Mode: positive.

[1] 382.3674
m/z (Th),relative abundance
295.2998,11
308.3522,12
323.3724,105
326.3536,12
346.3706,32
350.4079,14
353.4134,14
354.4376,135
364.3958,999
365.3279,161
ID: Ion formula probably C24H48NO2+. This scan alone may not settle the call. Some main peaks are unassigned, so the spectrum may be mixed. Elutes at 38.6 min.

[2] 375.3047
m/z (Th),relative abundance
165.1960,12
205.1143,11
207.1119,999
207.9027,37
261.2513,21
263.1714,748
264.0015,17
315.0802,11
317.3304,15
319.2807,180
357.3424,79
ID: Ion formula probably C28H39+. This scan alone may not settle the call. Some main peaks are unassigned, so the spectrum may be mixed. Elutes at 38.6 min.

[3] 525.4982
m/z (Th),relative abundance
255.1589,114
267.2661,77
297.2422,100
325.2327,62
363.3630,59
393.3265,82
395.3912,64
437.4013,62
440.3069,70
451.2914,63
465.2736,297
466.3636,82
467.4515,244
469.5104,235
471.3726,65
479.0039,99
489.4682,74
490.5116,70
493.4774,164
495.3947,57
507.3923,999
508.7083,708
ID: Ion formula probably C32H65N2O3+. This scan alone may not settle the call. Elutes at 38.8 min.

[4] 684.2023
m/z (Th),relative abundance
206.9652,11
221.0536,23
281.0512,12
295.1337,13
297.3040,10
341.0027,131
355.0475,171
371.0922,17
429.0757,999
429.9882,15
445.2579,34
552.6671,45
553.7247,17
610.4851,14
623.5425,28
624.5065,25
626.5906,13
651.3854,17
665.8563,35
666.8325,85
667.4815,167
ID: Reads as siloxane background ion. This scan alone may not settle the call. Elutes at 38.9 min.

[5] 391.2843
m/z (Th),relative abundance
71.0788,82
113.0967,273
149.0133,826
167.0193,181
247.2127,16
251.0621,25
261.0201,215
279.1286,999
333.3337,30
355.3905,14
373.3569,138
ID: Composition C24H39O4+; not identified further. This scan alone may not settle the call. Some main peaks are unassigned, so the spectrum may be mixed. Elutes at 39.0 min.

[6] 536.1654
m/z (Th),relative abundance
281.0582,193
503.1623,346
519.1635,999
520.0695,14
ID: Reads as siloxane background ion. This scan alone may not settle the call. Elutes at 39.0 min.

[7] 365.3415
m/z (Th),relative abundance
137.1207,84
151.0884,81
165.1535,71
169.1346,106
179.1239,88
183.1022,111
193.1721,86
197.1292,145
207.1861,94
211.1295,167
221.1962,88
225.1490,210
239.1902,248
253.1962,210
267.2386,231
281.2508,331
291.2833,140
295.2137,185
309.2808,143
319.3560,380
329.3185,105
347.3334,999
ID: Likely formula C24H44O2 ([M+H]+, ion C24H45O2+). Some main peaks are unassigned, so the spectrum may be mixed. Elutes at 39.3 min.

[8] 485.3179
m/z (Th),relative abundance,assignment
373.1918,129,C22H30O3P+
429.2539,999,C26H38O3P+ (C4H8 lost)
485.3165,147,C30H46O3P+ (precursor)
ID: Ion formula probably C30H46O3P+. Elutes at 39.3 min.

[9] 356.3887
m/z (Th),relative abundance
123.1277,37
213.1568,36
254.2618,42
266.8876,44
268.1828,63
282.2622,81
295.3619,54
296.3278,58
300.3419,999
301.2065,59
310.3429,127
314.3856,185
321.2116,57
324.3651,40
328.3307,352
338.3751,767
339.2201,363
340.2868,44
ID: Ion formula probably C23H50NO+. Elutes at 39.4 min.

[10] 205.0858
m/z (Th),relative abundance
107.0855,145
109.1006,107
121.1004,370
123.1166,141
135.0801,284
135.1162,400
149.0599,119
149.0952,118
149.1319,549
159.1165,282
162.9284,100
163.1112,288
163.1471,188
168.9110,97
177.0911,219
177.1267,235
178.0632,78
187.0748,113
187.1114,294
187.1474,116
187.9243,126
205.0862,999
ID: Composition C12H13O3+; not identified further. Elutes at 39.5 min.

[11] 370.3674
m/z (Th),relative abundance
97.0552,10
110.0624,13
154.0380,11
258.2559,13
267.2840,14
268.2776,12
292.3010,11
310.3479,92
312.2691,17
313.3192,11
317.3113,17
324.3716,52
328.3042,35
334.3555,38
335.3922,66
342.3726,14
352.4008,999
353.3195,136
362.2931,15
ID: Ion formula probably C23H48NO2+. This scan alone may not settle the call. Some main peaks are unassigned, so the spectrum may be mixed. Elutes at 39.6 min.

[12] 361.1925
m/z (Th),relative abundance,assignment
109.1010,12,
135.0801,29,
149.0957,17,
151.0750,11,
175.1113,18,
249.0667,601,C13H14O3P+
305.1295,999,C17H22O3P+ (C4H8 lost)
361.1917,543,C21H30O3P+ (precursor)
ID: Likely formula C21H29O3P ([M+H]+, ion C21H30O3P+). Class: Benzene and substituted derivatives. Elutes at 39.7 min.
Possible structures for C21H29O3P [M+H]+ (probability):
  CC(C)(C)c1ccc(OP(C)(=O)Oc2ccc(C(C)(C)C)cc2)cc1: 20%
  CC(C)(C)c1ccccc1OP(C)(=O)Oc1ccccc1C(C)(C)C (in silico): 4%
  something else: 76%

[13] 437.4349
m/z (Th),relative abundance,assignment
95.0855,459,C7H11+
97.1011,714,C7H13+
109.1011,999,C8H13+
111.1167,763,C8H15+
121.1010,55,C9H13+
123.1167,739,C9H15+
125.1322,326,C9H17+
127.1115,161,C8H15O+
135.1166,61,C10H15+
137.1322,511,C10H17+
138.1275,63,
139.1479,92,C10H19+
149.1321,179,C11H17+
151.1478,647,C11H19+
155.1176,126,
163.1479,57,C12H19+
165.1634,213,C12H21+
177.1634,69,C13H21+
179.1791,106,C13H23+
191.1790,204,C14H23+
193.1945,128,C14H25+
233.2258,61,C17H29+
ID: Likely formula C29H56O2 ([M+H]+, ion C29H57O2+). Elutes at 40.4 min.

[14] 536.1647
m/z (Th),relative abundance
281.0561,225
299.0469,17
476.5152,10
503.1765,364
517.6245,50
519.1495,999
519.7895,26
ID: Reads as siloxane background ion. This scan alone may not settle the call. Elutes at 40.4 min.

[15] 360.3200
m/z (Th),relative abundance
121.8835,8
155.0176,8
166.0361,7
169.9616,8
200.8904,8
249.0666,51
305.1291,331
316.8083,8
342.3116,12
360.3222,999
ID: Ion formula probably C22H43NNaO+. Another ion of the same compound would help confirm this. Elutes at 40.5 min.

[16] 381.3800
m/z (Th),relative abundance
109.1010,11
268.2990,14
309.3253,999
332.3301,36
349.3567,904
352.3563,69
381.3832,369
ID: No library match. Tentative formulas, best first: C24H49N2O+ 0.37. Elutes at 40.6 min.

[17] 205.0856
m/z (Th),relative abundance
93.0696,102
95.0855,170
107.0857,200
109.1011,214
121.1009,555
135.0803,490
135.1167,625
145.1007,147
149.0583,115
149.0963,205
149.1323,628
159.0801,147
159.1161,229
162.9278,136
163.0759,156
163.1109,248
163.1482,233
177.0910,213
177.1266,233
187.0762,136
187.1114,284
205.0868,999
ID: Composition C12H13O3+; not identified further. Elutes at 40.6 min.

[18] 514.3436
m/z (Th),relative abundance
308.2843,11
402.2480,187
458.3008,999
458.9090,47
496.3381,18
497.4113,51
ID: Ion formula probably C31H49NO3P+. Another ion of the same compound would help confirm this. Elutes at 40.7 min.

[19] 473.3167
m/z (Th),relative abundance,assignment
305.1297,90,C17H22O3P+
361.1917,999,C21H30O3P+
417.2544,503,C25H38O3P+ (C4H8 lost)
473.3168,131,C29H46O3P+ (precursor)
ID: Likely formula C29H45O3P ([M+H]+, ion C29H46O3P+). Elutes at 40.7 min.
Possible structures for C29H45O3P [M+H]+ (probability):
  CC(C)(C)c1ccc(OP(C)(=O)Oc2ccc(C(C)(C)C)cc2C(C)(C)C)c(C(C)(C)C)c1: 30%
  bis(2,4-ditert-butylphenyl) methyl phosphite, COP(Oc1ccc(C(C)(C)C)cc1C(C)(C)C)Oc1ccc(C(C)(C)C)cc1C(C)(C)C: 11%
  Cc1cc(C(C)(C)C)c(OP(O)Oc2ccc(C(C)(C)C)cc2C(C)(C)C)c(C(C)(C)C)c1: 4%
  Cc1cc(C(C)(C)C)cc(C(C)(C)C)c1OP(O)Oc1ccc(C(C)(C)C)cc1C(C)(C)C: 3%
  something else: 52%

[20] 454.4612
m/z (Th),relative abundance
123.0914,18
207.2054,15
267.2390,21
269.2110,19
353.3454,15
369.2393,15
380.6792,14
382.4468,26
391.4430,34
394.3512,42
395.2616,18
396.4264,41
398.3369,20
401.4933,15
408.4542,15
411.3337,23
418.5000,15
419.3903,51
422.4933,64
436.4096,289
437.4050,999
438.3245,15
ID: Composition C29H60NO2+; not identified further. This scan alone may not settle the call. Some main peaks are unassigned, so the spectrum may be mixed. Elutes at 40.8 min.

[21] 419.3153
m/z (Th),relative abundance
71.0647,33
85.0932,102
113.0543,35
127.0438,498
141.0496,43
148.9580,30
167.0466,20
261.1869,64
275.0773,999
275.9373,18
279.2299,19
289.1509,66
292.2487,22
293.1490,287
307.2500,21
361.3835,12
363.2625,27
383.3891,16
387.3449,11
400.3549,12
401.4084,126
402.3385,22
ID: Composition C26H43O4+; not identified further. This scan alone may not settle the call. Some main peaks are unassigned, so the spectrum may be mixed. Elutes at 41.3 min.

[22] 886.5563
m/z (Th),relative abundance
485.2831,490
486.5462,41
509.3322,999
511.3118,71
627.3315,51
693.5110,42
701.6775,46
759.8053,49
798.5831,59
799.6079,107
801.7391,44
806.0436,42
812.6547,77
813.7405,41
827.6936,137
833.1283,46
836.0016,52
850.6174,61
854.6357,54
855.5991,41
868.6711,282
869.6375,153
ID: Ion formula probably C50H81NO10P+. Another ion of the same compound would help confirm this. Elutes at 41.3 min.

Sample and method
Organism or sample type: Homo sapiens
Instrument: LTQ Orbitrap Velos
Preparation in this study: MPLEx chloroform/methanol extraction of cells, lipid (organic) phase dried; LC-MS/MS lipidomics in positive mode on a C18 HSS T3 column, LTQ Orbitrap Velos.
Sample metadata: time: 24 h; material: primary lung fibroblasts; treatment: icMERS-CoV infection; method: lipidomics LC-MS/MS, HSST3 column, positive mode
Dataset: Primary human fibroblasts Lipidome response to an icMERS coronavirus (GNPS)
